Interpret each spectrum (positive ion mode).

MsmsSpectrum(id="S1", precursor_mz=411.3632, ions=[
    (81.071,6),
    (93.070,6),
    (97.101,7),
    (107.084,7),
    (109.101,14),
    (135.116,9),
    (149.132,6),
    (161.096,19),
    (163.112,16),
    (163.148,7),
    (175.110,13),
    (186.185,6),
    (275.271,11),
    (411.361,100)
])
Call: Ion formula probably C29H47O+. This scan alone may not settle the call. Estimated probability 0.76. Retention 634 s.
Chance of each structure for C29H46O [M+H]+: 0.11 Stigmasta-4,6-dien-3-one, CCC(CCC(C)C1CCC2C3C=CC4=CC(=O)CCC4(C)C3CCC12C)C(C)C; 0.06 CC=C(CCC(C)C1CCC2C3CC=C4CC(=O)CCC4(C)C3CCC12C)C(C)C; 0.06 CCC(CCC(C)C1CCC2C3CC=C4CC(=O)C=CC4(C)C3CCC12C)C(C)C; 0.04 Stigmasta-3,5-dien-7-one, CCC(CCC(C)C1CCC2C3C(=O)C=C4C=CCCC4(C)C3CCC12C)C(C)C; 0.73 none of these

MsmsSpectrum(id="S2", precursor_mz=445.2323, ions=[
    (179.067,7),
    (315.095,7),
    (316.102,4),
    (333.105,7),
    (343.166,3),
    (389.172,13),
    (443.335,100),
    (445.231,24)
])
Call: Assigned ions: 389.172 C16H31NaO7P+, 333.105 C12H23NaO7P+, 315.095 C12H21NaO6P+, 179.067 C8H12NaO3+. Ion formula probably C20H39NaO7P+. Much of the strong signal is not assigned to this ion. Retention 649 s.

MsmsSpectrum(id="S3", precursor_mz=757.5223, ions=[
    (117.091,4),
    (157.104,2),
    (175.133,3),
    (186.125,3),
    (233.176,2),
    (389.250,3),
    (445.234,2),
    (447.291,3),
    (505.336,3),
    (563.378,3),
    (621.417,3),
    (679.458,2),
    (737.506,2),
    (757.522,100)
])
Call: Ion formula probably C42H75N2NaO6P+. This ion alone may not settle the call. Estimated probability 0.83. Retention 563 s.

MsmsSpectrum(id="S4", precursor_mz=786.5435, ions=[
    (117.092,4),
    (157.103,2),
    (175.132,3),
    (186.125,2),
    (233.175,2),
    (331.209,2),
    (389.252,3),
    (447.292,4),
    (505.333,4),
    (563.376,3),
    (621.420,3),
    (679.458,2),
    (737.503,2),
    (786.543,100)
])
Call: Probably PC O-36:6, C44H78NO7P, as [M+Na]+. This ion alone may not settle the call. Estimated probability 0.72. Retention 574 s.

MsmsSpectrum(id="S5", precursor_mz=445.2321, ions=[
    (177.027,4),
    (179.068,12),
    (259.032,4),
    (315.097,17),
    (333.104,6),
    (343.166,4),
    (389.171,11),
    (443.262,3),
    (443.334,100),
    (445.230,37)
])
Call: Fragments: 315.097 C12H21NaO6P+, 179.068 C8H12NaO3+. Ion formula probably C20H39NaO7P+. Retention 665 s.

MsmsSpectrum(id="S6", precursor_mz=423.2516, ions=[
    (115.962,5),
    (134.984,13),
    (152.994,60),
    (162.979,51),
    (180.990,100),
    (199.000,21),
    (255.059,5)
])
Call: Tentatively dibutyl 2-dibutoxyphosphorylbutanedioate, CCCCOC(=O)CC(C(=O)OCCCC)P(=O)(OCCCC)OCCCC (C20H39O7P, [M+H]+). This scan alone may not settle the call. Estimated probability 0.57. Retention 671 s.
Chance of each structure for C20H39O7P [M+H]+: 0.57 dibutyl 2-dibutoxyphosphorylbutanedioate, CCCCOC(=O)CC(C(=O)OCCCC)P(=O)(OCCCC)OCCCC; 0.43 none of these

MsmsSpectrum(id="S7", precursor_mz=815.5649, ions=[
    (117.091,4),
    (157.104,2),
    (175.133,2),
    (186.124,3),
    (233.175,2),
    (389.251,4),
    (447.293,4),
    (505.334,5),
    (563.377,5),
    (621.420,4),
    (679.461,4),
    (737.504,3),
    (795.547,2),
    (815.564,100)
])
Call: Ion formula probably C46H81NaO8P+. This ion alone may not settle the call. Retention 590 s.

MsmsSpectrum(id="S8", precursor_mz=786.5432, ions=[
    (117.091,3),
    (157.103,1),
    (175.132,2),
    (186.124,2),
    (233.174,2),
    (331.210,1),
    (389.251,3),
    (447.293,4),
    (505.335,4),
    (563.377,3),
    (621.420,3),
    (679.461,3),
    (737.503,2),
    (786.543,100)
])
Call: Probably PC O-36:6, C44H78NO7P, as [M+Na]+. This ion alone may not settle the call. Estimated probability 0.74. Retention 579 s.

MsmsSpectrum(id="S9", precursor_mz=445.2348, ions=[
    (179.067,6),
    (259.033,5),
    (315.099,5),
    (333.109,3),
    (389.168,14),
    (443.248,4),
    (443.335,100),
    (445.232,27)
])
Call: Peaks explained: 389.168 C16H31NaO7P+, 179.067 C8H12NaO3+. Ion formula probably C20H39NaO7P+. Much of the strong signal is not assigned to this ion. Retention 624 s.

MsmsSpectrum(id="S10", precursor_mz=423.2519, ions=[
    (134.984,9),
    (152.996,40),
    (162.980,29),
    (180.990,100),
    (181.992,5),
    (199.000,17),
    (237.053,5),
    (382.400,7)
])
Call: Tentatively dibutyl 2-dibutoxyphosphorylbutanedioate, CCCCOC(=O)CC(C(=O)OCCCC)P(=O)(OCCCC)OCCCC (C20H39O7P, [M+H]+). This scan alone may not settle the call. Estimated probability 0.53. Retention 640 s.
Chance of each structure for C20H39O7P [M+H]+: 0.53 dibutyl 2-dibutoxyphosphorylbutanedioate, CCCCOC(=O)CC(C(=O)OCCCC)P(=O)(OCCCC)OCCCC; 0.47 none of these

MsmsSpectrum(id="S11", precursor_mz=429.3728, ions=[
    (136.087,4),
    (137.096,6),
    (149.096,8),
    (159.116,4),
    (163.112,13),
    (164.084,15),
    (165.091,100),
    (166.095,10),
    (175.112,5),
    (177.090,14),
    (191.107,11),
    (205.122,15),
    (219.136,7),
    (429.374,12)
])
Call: Assigned ions: 205.122 C13H17O2+, 177.090 C11H13O2+, 165.091 C10H13O2+, 163.112 C11H15O+. C29H49O2+; most likely C29H48O2 as [M+H]+. No structure assigned. Class: Prenol lipids. Estimated probability 0.74. Retention 639 s.
Chance of each structure for C29H48O2 [M+H]+: 0.30 C=C(C)CCCC(C)CCCC(C)CCCC1(C)CCc2c(C)c(O)c(C)c(C)c2O1; 0.03 C=C(C)C(CCC(C)CCCC(C)C)CCC1(C)CCc2c(C)c(O)c(C)c(C)c2O1; 0.67 none of these

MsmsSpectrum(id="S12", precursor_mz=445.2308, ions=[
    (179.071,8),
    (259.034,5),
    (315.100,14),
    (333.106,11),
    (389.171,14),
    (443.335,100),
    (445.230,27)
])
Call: Ion formula probably C20H39NaO7P+. Much of the strong signal is not assigned to this ion. Retention 661 s.

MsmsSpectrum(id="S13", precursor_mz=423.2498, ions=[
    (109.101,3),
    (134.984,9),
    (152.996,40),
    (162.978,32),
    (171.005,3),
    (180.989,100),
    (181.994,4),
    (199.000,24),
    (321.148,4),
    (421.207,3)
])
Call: C20H40O7P+; most likely C20H39O7P as [M+H]+. No structure assigned. This scan alone may not settle the call. Estimated probability 0.75. Retention 607 s.
Chance of each structure for C20H39O7P [M+H]+: 0.26 dibutyl 2-dibutoxyphosphorylbutanedioate, CCCCOC(=O)CC(C(=O)OCCCC)P(=O)(OCCCC)OCCCC; 0.10 (1,4-dioctoxy-1,4-dioxobutan-2-yl)phosphonic acid, CCCCCCCCOC(=O)CC(C(=O)OCCCCCCCC)P(=O)(O)O; 0.64 none of these

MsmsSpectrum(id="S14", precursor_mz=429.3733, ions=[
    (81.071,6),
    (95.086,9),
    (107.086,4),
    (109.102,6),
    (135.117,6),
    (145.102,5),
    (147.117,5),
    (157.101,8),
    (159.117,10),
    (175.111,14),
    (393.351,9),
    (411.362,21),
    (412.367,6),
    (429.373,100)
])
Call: Fragment formulas: 411.362 C29H47O+, 393.351 C29H45+, 175.111 C12H15O+, 159.117 C12H15+, 157.101 C12H13+, 95.086 C7H11+. C29H49O2+; most likely C29H48O2 as [M+H]+. No structure assigned. Class: Steroids and steroid derivatives. Estimated probability 0.84. Retention 566 s.
Chance of each structure for C29H48O2 [M+H]+: 0.45 CCC(CCC(C)C1CCC2C3C(=O)C=C4CC(O)CCC4(C)C3CCC12C)C(C)C; 0.08 CCC(CCC(C)C1CCC2C3C(C=O)=C4CC(O)CCC4(C)C3CCC12C)C(C)C; 0.06 Stigmastane-3,6-dione, CCC(CCC(C)C1CCC2C3CC(=O)C4CC(=O)CCC4(C)C3CCC12C)C(C)C; 0.03 CCC(CCC(C)C1CCC2C3C(=O)C=C4CCC(O)CC4(C)C3CCC12C)C(C)C; 0.38 none of these

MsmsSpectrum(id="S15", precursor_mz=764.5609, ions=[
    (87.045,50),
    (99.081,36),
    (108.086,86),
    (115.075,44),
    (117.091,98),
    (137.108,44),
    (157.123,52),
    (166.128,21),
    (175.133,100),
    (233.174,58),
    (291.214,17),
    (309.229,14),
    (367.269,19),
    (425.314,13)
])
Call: Ion formula probably C44H79NO7P+. This scan alone may not settle the call. Estimated probability 0.75. Retention 576 s.

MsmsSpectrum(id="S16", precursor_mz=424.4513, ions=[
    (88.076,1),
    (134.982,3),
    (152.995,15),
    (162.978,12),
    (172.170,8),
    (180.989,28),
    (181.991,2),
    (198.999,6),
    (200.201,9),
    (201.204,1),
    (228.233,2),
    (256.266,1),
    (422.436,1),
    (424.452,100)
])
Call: Ion formula C28H58NO+; adduct and structure open. This scan alone may not settle the call. Retention 654 s.

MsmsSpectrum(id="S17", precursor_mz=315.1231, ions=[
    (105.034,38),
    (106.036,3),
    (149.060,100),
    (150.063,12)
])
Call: Peaks explained: 149.060 C9H9O2+, 105.034 C7H5O+. [M+H]+ of C18H18O5; probably Diethylene glycol dibenzoate, O=C(OCCOCCOC(=O)c1ccccc1)c1ccccc1 or a near isomer. Estimated probability 0.89. Retention 578 s.
Chance of each structure for C18H18O5 [M+H]+: 0.42 Diethylene glycol dibenzoate, O=C(OCCOCCOC(=O)c1ccccc1)c1ccccc1; 0.58 none of these

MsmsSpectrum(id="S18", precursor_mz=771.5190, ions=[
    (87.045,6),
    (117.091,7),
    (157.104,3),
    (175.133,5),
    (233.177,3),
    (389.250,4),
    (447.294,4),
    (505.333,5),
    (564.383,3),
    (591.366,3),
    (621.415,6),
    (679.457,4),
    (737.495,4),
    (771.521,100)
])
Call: Ion formula probably C42H76O10P+. The call may need more than this one scan. Estimated probability 0.51. Retention 586 s.

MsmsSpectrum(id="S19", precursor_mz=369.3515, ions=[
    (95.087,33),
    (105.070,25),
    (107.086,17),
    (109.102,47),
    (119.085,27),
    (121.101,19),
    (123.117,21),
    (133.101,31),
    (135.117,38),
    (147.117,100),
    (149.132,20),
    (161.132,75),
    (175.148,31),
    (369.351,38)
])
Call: Assigned ions: 175.148 C13H19+, 161.132 C12H17+, 147.117 C11H15+, 135.117 C10H15+, 109.102 C8H13+, 95.087 C7H11+. Tentatively 5-beta-cholestan-3-beta,6-beta-diol, CC(C)CCCC(C)C1CCC2C3CC(O)C4CC(O)CCC4(C)C3CCC12C or a related isomer (C27H48O2, [M+H-2H2O]+). Class: Steroids and steroid derivatives. Estimated probability 0.67. Retention 629 s.
Chance of each structure: 0.30 Cholesterol, CC(C)CCCC(C)C1CCC2C3CC=C4CC(O)CCC4(C)C3CCC12C as [M+H-H2O]+; 0.05 5-beta-cholestan-3-beta,6-beta-diol, CC(C)CCCC(C)C1CCC2C3CC(O)C4CC(O)CCC4(C)C3CCC12C as [M+H-2H2O]+; 0.65 none of these

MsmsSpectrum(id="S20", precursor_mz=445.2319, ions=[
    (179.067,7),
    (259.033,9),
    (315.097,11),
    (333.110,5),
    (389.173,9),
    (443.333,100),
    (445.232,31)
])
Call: Fragments: 389.173 C16H31NaO7P+, 315.097 C12H21NaO6P+, 259.033 C8H13NaO6P+. Ion formula probably C20H39NaO7P+. Much of the strong signal is not assigned to this ion. Retention 633 s.

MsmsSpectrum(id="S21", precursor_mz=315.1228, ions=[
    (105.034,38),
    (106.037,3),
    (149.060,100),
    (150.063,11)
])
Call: Assigned ions: 149.060 C9H9O2+, 105.034 C7H5O+. [M+H]+ of C18H18O5; probably Diethylene glycol dibenzoate, O=C(OCCOCCOC(=O)c1ccccc1)c1ccccc1 or a near isomer. Estimated probability 0.89. Retention 583 s.
Chance of each structure for C18H18O5 [M+H]+: 0.45 Diethylene glycol dibenzoate, O=C(OCCOCCOC(=O)c1ccccc1)c1ccccc1; 0.55 none of these

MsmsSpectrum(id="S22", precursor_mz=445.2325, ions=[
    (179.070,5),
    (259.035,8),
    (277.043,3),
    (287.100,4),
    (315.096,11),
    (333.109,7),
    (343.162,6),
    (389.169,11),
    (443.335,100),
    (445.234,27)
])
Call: Peaks explained: 389.169 C16H31NaO7P+, 315.096 C12H21NaO6P+. Ion formula probably C20H39NaO7P+. Much of the strong signal is not assigned to this ion. Retention 648 s.

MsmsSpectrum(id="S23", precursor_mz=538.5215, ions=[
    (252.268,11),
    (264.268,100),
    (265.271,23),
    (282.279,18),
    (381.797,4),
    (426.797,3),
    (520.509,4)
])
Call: Tentatively the lipid Cer 34:1;O2 (C34H67NO3, [M+H]+). This scan alone may not settle the call. Estimated probability 0.70. Retention 649 s.

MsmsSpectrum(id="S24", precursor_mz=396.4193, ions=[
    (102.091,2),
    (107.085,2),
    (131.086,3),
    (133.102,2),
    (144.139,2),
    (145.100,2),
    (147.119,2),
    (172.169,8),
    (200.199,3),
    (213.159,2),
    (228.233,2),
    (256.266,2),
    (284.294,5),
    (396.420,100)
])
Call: Main product ions: 284.294 C18H38NO+, 228.233 C14H30NO+, 200.199 C12H26NO+, 172.169 C10H22NO+, 144.139 C8H18NO+, 107.085 C8H11+. Tentatively N-hexadecyldecanamide, CCCCCCCCCCCCCCCCNC(=O)CCCCCCCCC or a related isomer (C26H53NO, [M+H]+). Class: Fatty Acyls. Estimated probability 0.52. Retention 620 s.
Chance of each structure for C26H53NO [M+H]+: 0.19 N-hexadecyldecanamide, CCCCCCCCCCCCCCCCNC(=O)CCCCCCCCC; 0.15 N-octyloctadecanamide, CCCCCCCCCCCCCCCCCC(=O)NCCCCCCCC; 0.06 16-methyl-N-octylheptadecanamide, CCCCCCCCNC(=O)CCCCCCCCCCCCCCC(C)C; 0.04 amylamine-C21:0, CCCCCCCCCCCCCCCCCCCCC(=O)NCCCCC; 0.56 none of these

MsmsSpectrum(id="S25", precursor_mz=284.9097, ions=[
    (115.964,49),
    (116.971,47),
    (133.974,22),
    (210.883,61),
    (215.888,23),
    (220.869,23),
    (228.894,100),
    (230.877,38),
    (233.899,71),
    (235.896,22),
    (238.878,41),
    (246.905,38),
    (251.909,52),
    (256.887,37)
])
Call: Likely inorganic or metal-containing ion. Estimated probability 0.80. Retention 654 s.

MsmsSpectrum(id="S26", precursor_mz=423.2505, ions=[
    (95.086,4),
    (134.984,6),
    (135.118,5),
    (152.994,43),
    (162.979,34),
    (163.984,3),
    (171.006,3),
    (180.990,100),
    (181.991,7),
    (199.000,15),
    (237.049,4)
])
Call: C20H40O7P+; most likely C20H39O7P as [M+H]+. No structure assigned. This scan alone may not settle the call. Estimated probability 0.79. Retention 609 s.
Chance of each structure for C20H39O7P [M+H]+: 0.26 dibutyl 2-dibutoxyphosphorylbutanedioate, CCCCOC(=O)CC(C(=O)OCCCC)P(=O)(OCCCC)OCCCC; 0.10 (1,4-dioctoxy-1,4-dioxobutan-2-yl)phosphonic acid, CCCCCCCCOC(=O)CC(C(=O)OCCCCCCCC)P(=O)(O)O; 0.64 none of these

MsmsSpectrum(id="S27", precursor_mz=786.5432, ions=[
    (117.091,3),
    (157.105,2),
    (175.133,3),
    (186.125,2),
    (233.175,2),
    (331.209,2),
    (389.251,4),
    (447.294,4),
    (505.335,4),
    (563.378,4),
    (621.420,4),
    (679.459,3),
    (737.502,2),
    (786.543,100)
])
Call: Ion formula probably C44H78NNaO7P+. This ion alone may not settle the call. Retention 576 s.

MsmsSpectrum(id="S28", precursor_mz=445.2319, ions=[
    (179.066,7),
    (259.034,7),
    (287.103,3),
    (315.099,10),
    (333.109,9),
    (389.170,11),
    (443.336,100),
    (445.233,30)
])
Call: Fragment formulas: 389.170 C16H31NaO7P+, 333.109 C12H23NaO7P+, 315.099 C12H21NaO6P+, 259.034 C8H13NaO6P+. Ion formula probably C20H39NaO7P+. Much of the strong signal is not assigned to this ion. Retention 696 s.

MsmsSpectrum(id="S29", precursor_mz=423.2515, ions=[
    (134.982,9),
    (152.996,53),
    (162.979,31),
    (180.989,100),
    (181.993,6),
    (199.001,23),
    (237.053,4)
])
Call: C20H40O7P+; most likely C20H39O7P as [M+H]+. No structure assigned. This scan alone may not settle the call. Estimated probability 0.83. Retention 625 s.
Chance of each structure for C20H39O7P [M+H]+: 0.30 dibutyl 2-dibutoxyphosphorylbutanedioate, CCCCOC(=O)CC(C(=O)OCCCC)P(=O)(OCCCC)OCCCC; 0.11 (1,4-dioctoxy-1,4-dioxobutan-2-yl)phosphonic acid, CCCCCCCCOC(=O)CC(C(=O)OCCCCCCCC)P(=O)(O)O; 0.59 none of these

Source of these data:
Sample origin: Homo sapiens
Mass spectrometer: maXis
Preparation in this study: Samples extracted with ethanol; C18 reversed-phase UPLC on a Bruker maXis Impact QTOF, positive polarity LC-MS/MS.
Material: feces
Clinical group: healthy late preterm infant
Method: C18 RP-UPLC maXis Impact positive mode
Keywords: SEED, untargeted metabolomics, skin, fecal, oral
